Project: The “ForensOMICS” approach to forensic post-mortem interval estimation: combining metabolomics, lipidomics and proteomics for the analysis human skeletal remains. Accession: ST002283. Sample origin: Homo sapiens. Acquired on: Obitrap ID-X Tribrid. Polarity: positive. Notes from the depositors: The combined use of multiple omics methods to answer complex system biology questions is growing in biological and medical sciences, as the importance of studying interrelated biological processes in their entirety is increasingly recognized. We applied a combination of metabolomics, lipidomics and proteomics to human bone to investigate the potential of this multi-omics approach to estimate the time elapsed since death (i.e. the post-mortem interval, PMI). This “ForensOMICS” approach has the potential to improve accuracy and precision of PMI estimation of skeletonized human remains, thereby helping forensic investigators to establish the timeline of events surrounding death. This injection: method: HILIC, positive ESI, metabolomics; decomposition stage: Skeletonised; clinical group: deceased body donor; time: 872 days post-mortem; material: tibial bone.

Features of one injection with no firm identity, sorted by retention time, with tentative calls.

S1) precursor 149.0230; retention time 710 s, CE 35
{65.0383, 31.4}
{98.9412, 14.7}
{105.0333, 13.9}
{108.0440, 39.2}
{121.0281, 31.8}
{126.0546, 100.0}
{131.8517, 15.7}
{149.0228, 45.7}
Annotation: The ion is C8H5O3+. Much of the strong signal is not assigned to this ion. The spectrum may be mixed.

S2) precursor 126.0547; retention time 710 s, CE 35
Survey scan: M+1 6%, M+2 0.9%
{53.0383, 7.9} C4H5+
{56.0492, 5.6} C3H6N+
{56.9645, 12.4}
{70.0648, 3.1} C4H8N+
{71.0124, 6.2} C3H3O2+
{81.0332, 6.3} C5H5O+
{84.9593, 18.8}
{102.9699, 6.0}
{120.9803, 3.2}
{126.0545, 100.0} precursor
Annotation: Ion C6H8NO2+, likely [M+H]+ of C6H7NO2; structure open.
Ranked candidates for C6H7NO2 [M+H]+: 7-methyl-4H-1,4-oxazepin-5-one, CC1=CC(=O)NC=CO1 (0.09); 2-methyl-4H-1,4-oxazepin-5-one, CC1=CNC(=O)C=CO1 (0.06); Cc1occc(=O)c1N (in silico) (0.04); 2-methyl-1,4-oxazepin-6-ol, CC1=CN=CC(O)=CO1 (0.03); Cc1c(N)occc1=O (in silico) (0.03); none of these (0.75)

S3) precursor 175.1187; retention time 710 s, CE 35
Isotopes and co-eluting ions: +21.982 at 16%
{60.0554, 21.5}
{62.9615, 9.1}
{70.0648, 100.0} C4H8N+
{87.0436, 25.4} C4H7O2+
{98.9839, 14.9}
{101.8484, 8.6}
{116.0701, 20.0} C5H10NO2+ (piece *CCCC(N)C(=O)O)
{132.9366, 7.2}
{143.0803, 7.3}
{175.1183, 12.1} precursor
Annotation: [M+H]+ of C6H14N4O2, probably Arginine, NC(N)=NCCCC(N)C(=O)O. Class: Carboxylic acids and derivatives.
Ranked candidates for C6H14N4O2 [M+H]+: Arginine, NC(N)=NCCCC(N)C(=O)O (0.86); none of these (0.14)

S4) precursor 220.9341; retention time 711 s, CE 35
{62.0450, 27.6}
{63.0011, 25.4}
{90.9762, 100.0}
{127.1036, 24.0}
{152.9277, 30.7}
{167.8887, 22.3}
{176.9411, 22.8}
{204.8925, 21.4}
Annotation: Likely inorganic or metal-containing ion.

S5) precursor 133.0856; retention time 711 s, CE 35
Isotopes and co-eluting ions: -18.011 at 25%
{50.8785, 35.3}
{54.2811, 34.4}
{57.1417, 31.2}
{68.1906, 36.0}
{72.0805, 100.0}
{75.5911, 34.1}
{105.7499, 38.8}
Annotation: The ion is C6H13O3+. This scan alone may not settle the call. Much of the strong signal is not assigned to this ion.

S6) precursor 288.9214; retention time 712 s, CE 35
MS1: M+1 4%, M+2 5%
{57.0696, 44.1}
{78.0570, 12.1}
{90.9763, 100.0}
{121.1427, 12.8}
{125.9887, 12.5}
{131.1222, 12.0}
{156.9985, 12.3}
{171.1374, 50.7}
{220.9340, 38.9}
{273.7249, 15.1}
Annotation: No confident match or formula.

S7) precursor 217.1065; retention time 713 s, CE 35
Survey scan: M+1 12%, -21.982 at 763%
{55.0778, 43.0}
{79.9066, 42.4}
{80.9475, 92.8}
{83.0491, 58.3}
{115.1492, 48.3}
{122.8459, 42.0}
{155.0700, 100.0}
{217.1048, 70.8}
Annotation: Tentative composition C10H17O5+. This scan alone may not settle the call. Much of the strong signal is not assigned to this ion.

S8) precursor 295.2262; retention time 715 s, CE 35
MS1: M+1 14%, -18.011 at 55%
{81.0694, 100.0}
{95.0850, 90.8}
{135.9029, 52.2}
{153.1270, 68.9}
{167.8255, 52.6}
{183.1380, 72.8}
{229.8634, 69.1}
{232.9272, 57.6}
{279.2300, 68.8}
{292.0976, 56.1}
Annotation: Tentatively the lipid FA 18:2;O2 (C18H32O4, [M+H-H2O]+).

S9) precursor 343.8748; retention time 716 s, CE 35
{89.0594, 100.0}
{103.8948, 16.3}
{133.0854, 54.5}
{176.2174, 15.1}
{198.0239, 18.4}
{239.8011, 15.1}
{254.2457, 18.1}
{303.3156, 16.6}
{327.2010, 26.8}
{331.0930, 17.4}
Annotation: Not annotated. The spectrum may be mixed.

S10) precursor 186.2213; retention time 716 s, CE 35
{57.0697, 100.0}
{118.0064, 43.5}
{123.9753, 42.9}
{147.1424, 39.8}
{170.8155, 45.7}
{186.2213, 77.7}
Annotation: The ion is C12H28N+.

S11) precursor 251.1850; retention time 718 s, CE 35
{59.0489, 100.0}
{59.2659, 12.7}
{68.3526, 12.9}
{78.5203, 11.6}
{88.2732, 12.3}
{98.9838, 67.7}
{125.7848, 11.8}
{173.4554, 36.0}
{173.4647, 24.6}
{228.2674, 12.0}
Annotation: The ion is C12H27O5+. This scan alone may not settle the call. Much of the strong signal is not assigned to this ion. The spectrum may be mixed.

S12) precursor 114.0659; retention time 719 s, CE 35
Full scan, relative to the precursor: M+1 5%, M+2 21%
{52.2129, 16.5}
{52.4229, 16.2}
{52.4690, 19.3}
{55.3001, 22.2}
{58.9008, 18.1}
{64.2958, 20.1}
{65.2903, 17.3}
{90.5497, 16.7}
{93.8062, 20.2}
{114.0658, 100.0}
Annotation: Tentative composition C4H8N3O+. This scan alone may not settle the call.

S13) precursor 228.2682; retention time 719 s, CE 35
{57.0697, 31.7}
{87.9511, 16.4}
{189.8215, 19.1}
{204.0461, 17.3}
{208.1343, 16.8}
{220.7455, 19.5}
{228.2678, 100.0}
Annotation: The ion is C15H34N+. The spectrum may be mixed.

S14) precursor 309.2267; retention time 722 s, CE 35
{59.0489, 100.0} C3H7O+
{87.1051, 13.4}
{127.8971, 13.3}
{202.7689, 19.0}
{257.8734, 15.2}
{260.3267, 17.6}
Annotation: [M+H]+ of C15H32O6; best candidate, uncertain: PPG (5), CC(O)COC(C)COC(C)COC(C)COC(C)CO.
Ranked candidates for C15H32O6 [M+H]+: PPG (5), CC(O)COC(C)COC(C)COC(C)COC(C)CO (0.57); none of these (0.43)

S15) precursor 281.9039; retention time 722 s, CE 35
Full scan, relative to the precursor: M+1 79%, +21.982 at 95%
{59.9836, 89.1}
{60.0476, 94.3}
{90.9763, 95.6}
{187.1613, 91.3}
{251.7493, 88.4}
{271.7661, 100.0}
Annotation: Likely inorganic or metal-containing ion.
